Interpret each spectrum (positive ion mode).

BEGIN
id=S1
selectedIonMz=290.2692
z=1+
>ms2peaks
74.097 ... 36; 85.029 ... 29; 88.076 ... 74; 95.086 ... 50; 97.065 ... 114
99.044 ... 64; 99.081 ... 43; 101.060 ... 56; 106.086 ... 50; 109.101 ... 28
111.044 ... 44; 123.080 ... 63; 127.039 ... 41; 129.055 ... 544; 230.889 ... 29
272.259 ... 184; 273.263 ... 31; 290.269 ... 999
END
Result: Ion formula probably C16H36NO3+. Estimated probability 0.85. Elutes at 3.0 min.
Fragment ions: m/z 290.269 C16H36NO3+ precursor; m/z 272.259 C16H34NO2+ loss of H2O; m/z 123.080 C8H11O+; m/z 109.101 C8H13+; m/z 106.086 C4H12NO2+; m/z 101.060 C5H9O2+; m/z 99.081 C6H11O+; m/z 99.044 C5H7O2+; m/z 97.065 C6H9O+; m/z 95.086 C7H11+; m/z 88.076 C4H10NO+; m/z 85.029 C4H5O2+; m/z 74.097 C4H12N+

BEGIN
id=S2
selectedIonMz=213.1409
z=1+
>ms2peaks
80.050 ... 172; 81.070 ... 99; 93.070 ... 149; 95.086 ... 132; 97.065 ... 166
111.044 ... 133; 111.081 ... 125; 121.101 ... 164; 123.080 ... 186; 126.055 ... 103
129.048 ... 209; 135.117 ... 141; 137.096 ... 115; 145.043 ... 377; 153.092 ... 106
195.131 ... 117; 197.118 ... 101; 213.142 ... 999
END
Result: Neutral losses: H2O to 195.131. By mass alone: 135.117 C10H15+, 121.101 C9H13+, 95.086 C7H11+, 93.070 C7H9+, 81.070 C6H9+, 80.050 C5H6N+. Elutes at 2.7 min.

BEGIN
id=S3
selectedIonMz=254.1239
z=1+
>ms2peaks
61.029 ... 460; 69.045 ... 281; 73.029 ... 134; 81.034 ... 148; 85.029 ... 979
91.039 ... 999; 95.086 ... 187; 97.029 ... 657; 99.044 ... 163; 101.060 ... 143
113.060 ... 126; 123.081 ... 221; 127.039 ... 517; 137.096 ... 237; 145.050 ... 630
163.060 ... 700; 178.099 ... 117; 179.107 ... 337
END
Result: Ion C9H20NO7+, likely [M+NH4]+ of C9H16O7; structure open. Estimated probability 0.82. Elutes at 2.8 min.
Fragment ions: m/z 163.060 C6H11O5+ loss of C3H9NO2; m/z 145.050 C6H9O4+; m/z 127.039 C6H7O3+; m/z 123.081 C8H11O+; m/z 113.060 C6H9O2+; m/z 101.060 C5H9O2+; m/z 99.044 C5H7O2+; m/z 97.029 C5H5O2+; m/z 95.086 C7H11+; m/z 91.039 C3H7O3+; m/z 85.029 C4H5O2+; m/z 81.034 C5H5O+; m/z 73.029 C3H5O2+; m/z 61.029 C2H5O2+
Ranked candidates for C9H16O7 [M+NH4]+: 2-(hydroxymethyl)-6-(oxiran-2-ylmethoxy)oxane-3,4,5-triol, OCC1OC(OCC2CO2)C(O)C(O)C1O 0.20; OCC1OC(OC2CC2O)C(O)C(O)C1O 0.06; CC(=O)COC1OC(CO)C(O)C(O)C1O 0.04; something else 0.70

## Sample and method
MS platform: Q Exactive
Study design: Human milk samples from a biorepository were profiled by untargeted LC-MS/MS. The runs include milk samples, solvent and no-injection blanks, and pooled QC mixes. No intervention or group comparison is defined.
Run type: blank
Method: no injection blank
Repository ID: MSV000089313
